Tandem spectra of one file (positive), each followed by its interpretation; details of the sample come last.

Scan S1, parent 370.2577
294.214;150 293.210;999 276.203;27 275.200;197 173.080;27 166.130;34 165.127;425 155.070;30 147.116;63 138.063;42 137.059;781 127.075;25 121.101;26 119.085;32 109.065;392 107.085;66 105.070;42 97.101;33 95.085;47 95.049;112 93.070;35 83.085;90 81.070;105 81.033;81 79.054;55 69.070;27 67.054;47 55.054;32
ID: Ion C20H36NO5+, likely [M+NH4]+ of C20H32O5; structure open. (p = 0.88). RT 402 s.
Peak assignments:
67.054 = C5H7+
79.054 = C6H7+
81.033 = C5H5O+
81.070 = C6H9+
83.085 = C6H11+
95.049 = C6H7O+
95.085 = C7H11+
105.070 = C8H9+
107.085 = C8H11+
109.065 = C7H9O+
137.059 = C8H9O2+
147.116 = C11H15+
165.127 = C11H17O+
275.200 = C18H27O2+ loss of C2H9NO3
293.210 = C18H29O3+ loss of C2H7NO2

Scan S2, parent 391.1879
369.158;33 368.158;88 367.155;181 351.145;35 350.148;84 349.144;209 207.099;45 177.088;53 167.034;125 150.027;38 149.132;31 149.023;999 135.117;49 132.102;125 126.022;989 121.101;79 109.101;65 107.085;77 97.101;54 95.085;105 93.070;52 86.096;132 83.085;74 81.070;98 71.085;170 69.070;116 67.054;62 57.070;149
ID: Small ions: 132.102 C6H14NO2+, 109.101 C8H13+, 107.085 C8H11+, 97.101 C7H13+, 95.085 C7H11+, 93.070 C7H9+, 86.096 C5H12N+, 83.085 C6H11+, 81.070 C6H9+, 71.085 C5H11+, 69.070 C5H9+, 67.054 C5H7+, 57.070 C4H9+. Formula: undetermined. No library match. RT 405 s.

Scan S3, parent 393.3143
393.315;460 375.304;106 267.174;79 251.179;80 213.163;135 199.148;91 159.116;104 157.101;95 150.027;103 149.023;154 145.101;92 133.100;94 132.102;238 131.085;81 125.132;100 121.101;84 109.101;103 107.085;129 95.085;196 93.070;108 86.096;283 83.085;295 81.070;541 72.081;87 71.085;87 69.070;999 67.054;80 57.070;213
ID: Precursor loses H2O to 375.304. Small ions: 159.116 C12H15+, 157.101 C12H13+, 145.101 C11H13+, 132.102 C6H14NO2+, 131.085 C10H11+, 125.132 C9H17+, 109.101 C8H13+, 107.085 C8H11+, 95.085 C7H11+, 93.070 C7H9+, 86.096 C5H12N+, 83.085 C6H11+, 81.070 C6H9+, 72.081 C4H10N+, 71.085 C5H11+, 69.070 C5H9+, 67.054 C5H7+, 57.070 C4H9+. Possible markers: 86.096 (leucine or isoleucine immonium). Formula: undetermined. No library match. RT 405 s.

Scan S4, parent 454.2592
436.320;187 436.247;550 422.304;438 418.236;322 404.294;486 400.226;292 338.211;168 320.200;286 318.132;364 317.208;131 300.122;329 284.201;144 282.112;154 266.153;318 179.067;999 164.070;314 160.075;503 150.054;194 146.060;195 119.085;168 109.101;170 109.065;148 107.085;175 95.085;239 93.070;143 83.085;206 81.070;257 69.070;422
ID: Small ions: 119.085 C9H11+, 109.101 C8H13+, 109.065 C7H9O+, 107.085 C8H11+, 95.085 C7H11+, 93.070 C7H9+, 83.085 C6H11+, 81.070 C6H9+, 69.070 C5H9+. Formula: undetermined. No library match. RT 409 s.

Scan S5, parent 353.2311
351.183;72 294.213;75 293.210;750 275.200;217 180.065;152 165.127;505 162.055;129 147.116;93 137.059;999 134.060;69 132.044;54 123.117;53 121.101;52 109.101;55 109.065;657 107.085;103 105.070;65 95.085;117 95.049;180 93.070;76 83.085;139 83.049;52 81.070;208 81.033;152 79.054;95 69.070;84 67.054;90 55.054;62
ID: Ion C20H33O5+, likely [M+H]+ of C20H32O5; structure open. (p = 0.83). RT 410 s.
Peak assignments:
55.054 = C4H7+
67.054 = C5H7+
69.070 = C5H9+
79.054 = C6H7+
81.033 = C5H5O+
81.070 = C6H9+
83.049 = C5H7O+
83.085 = C6H11+
93.070 = C7H9+
95.049 = C6H7O+
95.085 = C7H11+
105.070 = C8H9+
107.085 = C8H11+
109.065 = C7H9O+
109.101 = C8H13+
123.117 = C9H15+
137.059 = C8H9O2+
147.116 = C11H15+
165.127 = C11H17O+
275.200 = C18H27O2+ loss of C2H6O3
293.210 = C18H29O3+ loss of C2H4O2

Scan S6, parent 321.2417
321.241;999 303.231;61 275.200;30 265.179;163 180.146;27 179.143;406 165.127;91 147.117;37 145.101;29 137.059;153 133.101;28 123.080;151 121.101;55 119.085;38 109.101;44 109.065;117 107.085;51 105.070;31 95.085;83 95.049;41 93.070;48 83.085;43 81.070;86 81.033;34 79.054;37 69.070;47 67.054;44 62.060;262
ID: Tentatively the lipid FA 20:4;O (C20H32O3, [M+H]+). (p = 0.50). RT 412 s.
Peak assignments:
67.054 = C5H7+
69.070 = C5H9+
79.054 = C6H7+
81.033 = C5H5O+
81.070 = C6H9+
83.085 = C6H11+
93.070 = C7H9+
95.049 = C6H7O+
95.085 = C7H11+
105.070 = C8H9+
107.085 = C8H11+
109.065 = C7H9O+
109.101 = C8H13+
119.085 = C9H11+
123.080 = C8H11O+
137.059 = C8H9O2+
145.101 = C11H13+
147.117 = C11H15+
165.127 = C11H17O+
179.143 = C12H19O+
265.179 = C16H25O3+ loss of C4H8
275.200 = C18H27O2+ loss of C2H6O
303.231 = C20H31O2+ loss of H2O
321.241 = C20H33O3+ precursor

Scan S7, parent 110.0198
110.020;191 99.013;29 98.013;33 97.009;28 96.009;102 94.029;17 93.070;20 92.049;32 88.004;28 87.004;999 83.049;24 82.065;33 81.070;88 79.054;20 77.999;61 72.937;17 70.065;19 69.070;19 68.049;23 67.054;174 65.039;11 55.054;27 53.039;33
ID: Formula: undetermined. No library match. RT 413 s.

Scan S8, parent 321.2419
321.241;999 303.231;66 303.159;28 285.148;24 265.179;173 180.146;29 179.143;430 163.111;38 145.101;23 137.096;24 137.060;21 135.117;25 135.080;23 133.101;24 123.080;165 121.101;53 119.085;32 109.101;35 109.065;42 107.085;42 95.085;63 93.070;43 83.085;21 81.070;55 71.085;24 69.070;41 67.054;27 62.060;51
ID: Tentatively the lipid FA 20:4;O (C20H32O3, [M+H]+). (p = 0.52). RT 423 s.
Peak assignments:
67.054 = C5H7+
69.070 = C5H9+
71.085 = C5H11+
81.070 = C6H9+
83.085 = C6H11+
93.070 = C7H9+
95.085 = C7H11+
107.085 = C8H11+
109.065 = C7H9O+
109.101 = C8H13+
119.085 = C9H11+
123.080 = C8H11O+
135.080 = C9H11O+
135.117 = C10H15+
137.060 = C8H9O2+
137.096 = C9H13O+
145.101 = C11H13+
163.111 = C11H15O+
179.143 = C12H19O+
265.179 = C16H25O3+ loss of C4H8
303.231 = C20H31O2+ loss of H2O
321.241 = C20H33O3+ precursor

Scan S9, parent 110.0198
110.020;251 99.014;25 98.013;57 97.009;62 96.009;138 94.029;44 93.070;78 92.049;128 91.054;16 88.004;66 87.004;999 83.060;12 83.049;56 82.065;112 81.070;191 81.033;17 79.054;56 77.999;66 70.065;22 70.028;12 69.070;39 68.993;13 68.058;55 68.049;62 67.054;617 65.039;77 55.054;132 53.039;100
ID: Reads as magnesium adduct ion (MgC2H4N3O+). This scan alone may not settle the call. (p = 0.89). RT 425 s.

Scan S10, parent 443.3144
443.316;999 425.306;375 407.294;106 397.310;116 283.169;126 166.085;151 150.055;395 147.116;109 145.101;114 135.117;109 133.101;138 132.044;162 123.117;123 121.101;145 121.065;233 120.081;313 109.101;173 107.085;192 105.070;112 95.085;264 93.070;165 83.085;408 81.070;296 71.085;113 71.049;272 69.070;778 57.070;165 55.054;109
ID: Precursor loses 2 H2O to 407.294, CH2O2 to 397.310. Small ions: 147.116 C11H15+, 145.101 C11H13+, 135.117 C10H15+, 123.117 C9H15+, 121.065 C8H9O+, 120.081 C8H10N+, 109.101 C8H13+, 107.085 C8H11+, 105.070 C8H9+, 95.085 C7H11+, 93.070 C7H9+, 83.085 C6H11+, 81.070 C6H9+, 71.085 C5H11+, 71.049 C4H7O+, 69.070 C5H9+, 57.070 C4H9+, 55.054 C4H7+. Possible markers: 120.081 (phenylalanine immonium). Formula: undetermined. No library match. RT 428 s.

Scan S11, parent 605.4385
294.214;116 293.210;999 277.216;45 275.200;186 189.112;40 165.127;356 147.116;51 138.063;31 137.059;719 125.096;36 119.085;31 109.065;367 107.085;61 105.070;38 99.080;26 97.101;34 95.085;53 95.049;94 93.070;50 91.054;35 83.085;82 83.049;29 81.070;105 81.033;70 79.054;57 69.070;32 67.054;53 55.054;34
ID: Small ions: 165.127 C11H17O+, 147.116 C11H15+, 137.059 C8H9O2+, 109.065 C7H9O+, 107.085 C8H11+, 95.085 C7H11+, 95.049 C6H7O+, 83.085 C6H11+, 81.070 C6H9+, 81.033 C5H5O+, 79.054 C6H7+, 67.054 C5H7+. Ranked ion formulas (unconfirmed): C36H61O7+ (score 0.41, explains 95%). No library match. RT 431 s.

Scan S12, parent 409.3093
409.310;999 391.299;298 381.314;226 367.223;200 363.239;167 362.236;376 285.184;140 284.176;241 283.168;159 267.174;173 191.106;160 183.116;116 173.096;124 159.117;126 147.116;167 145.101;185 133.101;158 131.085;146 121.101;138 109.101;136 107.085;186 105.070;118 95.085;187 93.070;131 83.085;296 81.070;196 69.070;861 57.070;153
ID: Precursor loses H2O to 391.299, CO to 381.314. Small ions: 159.117 C12H15+, 147.116 C11H15+, 145.101 C11H13+, 131.085 C10H11+, 109.101 C8H13+, 107.085 C8H11+, 105.070 C8H9+, 95.085 C7H11+, 93.070 C7H9+, 83.085 C6H11+, 81.070 C6H9+, 69.070 C5H9+, 57.070 C4H9+. Formula: undetermined. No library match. RT 432 s.

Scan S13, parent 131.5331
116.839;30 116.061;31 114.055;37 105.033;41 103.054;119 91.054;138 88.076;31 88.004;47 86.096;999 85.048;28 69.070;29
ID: Formula: undetermined. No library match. RT 432 s.

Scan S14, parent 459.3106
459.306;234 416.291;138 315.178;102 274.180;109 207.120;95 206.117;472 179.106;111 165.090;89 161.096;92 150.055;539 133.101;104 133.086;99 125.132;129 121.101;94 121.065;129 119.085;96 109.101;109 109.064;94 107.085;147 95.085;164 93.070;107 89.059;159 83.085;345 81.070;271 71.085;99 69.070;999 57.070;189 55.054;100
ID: Tentative composition C28H43O5+. This scan alone may not settle the call. (p = 0.82). RT 435 s.
Peak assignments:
55.054 = C4H7+
57.070 = C4H9+
69.070 = C5H9+
71.085 = C5H11+
81.070 = C6H9+
83.085 = C6H11+
93.070 = C7H9+
95.085 = C7H11+
107.085 = C8H11+
109.064 = C7H9O+
109.101 = C8H13+
119.085 = C9H11+
121.065 = C8H9O+
125.132 = C9H17+
161.096 = C11H13O+
165.090 = C10H13O2+
179.106 = C11H15O2+
416.291 = C26H40O4+•
459.306 = C28H43O5+ precursor

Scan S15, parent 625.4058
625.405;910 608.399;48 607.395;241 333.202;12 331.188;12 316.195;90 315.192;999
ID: Tentative composition C36H58NaO7+. (p = 0.69). RT 441 s.
Peak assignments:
315.192 = C18H28NaO3+
607.395 = C36H56NaO6+ loss of H2O
625.405 = C36H58NaO7+ precursor

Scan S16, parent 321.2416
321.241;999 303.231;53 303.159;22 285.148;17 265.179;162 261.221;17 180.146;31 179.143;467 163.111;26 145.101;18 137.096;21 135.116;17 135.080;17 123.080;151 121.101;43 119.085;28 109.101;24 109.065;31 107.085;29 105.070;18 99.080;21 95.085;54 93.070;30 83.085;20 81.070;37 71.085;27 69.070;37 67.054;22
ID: Tentatively the lipid FA 20:4;O (C20H32O3, [M+H]+). (p = 0.53). RT 443 s.
Peak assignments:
67.054 = C5H7+
69.070 = C5H9+
71.085 = C5H11+
81.070 = C6H9+
83.085 = C6H11+
93.070 = C7H9+
95.085 = C7H11+
99.080 = C6H11O+
107.085 = C8H11+
109.065 = C7H9O+
109.101 = C8H13+
119.085 = C9H11+
123.080 = C8H11O+
137.096 = C9H13O+
163.111 = C11H15O+
179.143 = C12H19O+
265.179 = C16H25O3+ loss of C4H8
303.231 = C20H31O2+ loss of H2O
321.241 = C20H33O3+ precursor

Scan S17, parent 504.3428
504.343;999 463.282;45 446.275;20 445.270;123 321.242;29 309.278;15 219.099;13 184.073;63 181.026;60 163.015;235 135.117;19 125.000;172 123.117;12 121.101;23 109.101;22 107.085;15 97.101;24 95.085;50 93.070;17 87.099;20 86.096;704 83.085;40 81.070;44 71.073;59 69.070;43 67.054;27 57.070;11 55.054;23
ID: Tentative composition C26H51NO6P+. Class: Glycerophospholipids. (p = 0.84). RT 443 s.
Peak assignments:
69.070 = C5H9+
81.070 = C6H9+
83.085 = C6H11+
86.096 = C5H12N+
95.085 = C7H11+
125.000 = C2H6O4P+
163.015 = C5H8O4P+
181.026 = C5H10O5P+
184.073 = C5H15NO4P+
321.242 = C20H33O3+
445.270 = C23H42O6P+ loss of C3H9N
504.343 = C26H51NO6P+ precursor

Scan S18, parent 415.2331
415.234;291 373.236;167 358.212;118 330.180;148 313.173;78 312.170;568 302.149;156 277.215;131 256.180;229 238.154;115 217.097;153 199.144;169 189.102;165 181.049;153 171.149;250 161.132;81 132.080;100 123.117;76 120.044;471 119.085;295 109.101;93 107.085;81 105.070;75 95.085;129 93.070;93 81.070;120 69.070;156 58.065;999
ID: Tentatively Tentoxin, CC(C)CC1NC(=O)C(C)N(C)C(=O)CNC(=O)C(=Cc2ccccc2)N(C)C1=O or a related isomer (C22H30N4O4, [M+H]+). (p = 0.66). RT 447 s.
Peak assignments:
58.065 = C3H8N+
69.070 = C5H9+
81.070 = C6H9+
93.070 = C7H9+
95.085 = C7H11+
105.070 = C8H9+
107.085 = C8H11+
109.101 = C8H13+
119.085 = C9H11+
120.044 = C7H6NO+
123.117 = C9H15+
132.080 = C9H10N+
161.132 = C12H17+
171.149 = C9H19N2O+
181.049 = C9H9O4+
189.102 = C11H13N2O+
199.144 = C10H19N2O2+
217.097 = C12H13N2O2+
238.154 = C12H20N3O2+
256.180 = C16H22N3+
277.215 = C18H29O2+
302.149 = C16H20N3O3+
312.170 = C18H22N3O2+
330.180 = C18H24N3O3+ loss of C4H7NO
358.212 = C20H28N3O3+ loss of C2H3NO
373.236 = C21H31N3O3+•
415.234 = C22H31N4O4+ precursor
Possible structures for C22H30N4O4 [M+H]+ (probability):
Tentoxin, CC(C)CC1NC(=O)C(C)N(C)C(=O)CNC(=O)C(=Cc2ccccc2)N(C)C1=O (0.66)
CC(C)CC1NC(=O)C(=Cc2ccccc2)N(C)C(=O)CNC(=O)C(C)N(C)C1=O (0.03)
not listed (0.31)

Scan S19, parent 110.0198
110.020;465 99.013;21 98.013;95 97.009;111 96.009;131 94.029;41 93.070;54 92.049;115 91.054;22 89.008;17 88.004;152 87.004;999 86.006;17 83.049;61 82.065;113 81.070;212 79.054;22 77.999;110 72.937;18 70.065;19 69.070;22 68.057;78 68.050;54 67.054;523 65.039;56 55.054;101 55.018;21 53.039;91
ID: Reads as magnesium adduct ion (MgC2H4N3O+). This scan alone may not settle the call. (p = 0.89). RT 448 s.

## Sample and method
Organism or sample type: Alternaria
Instrument: Q Exactive
Extract: ethyl acetate
Time: 3 weeks
Material: fungal culture extract
Method: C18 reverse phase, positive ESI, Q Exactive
Data set: Chemical and Genetic Fungal Diversity
Tags: LCMS, ALTERNARIA
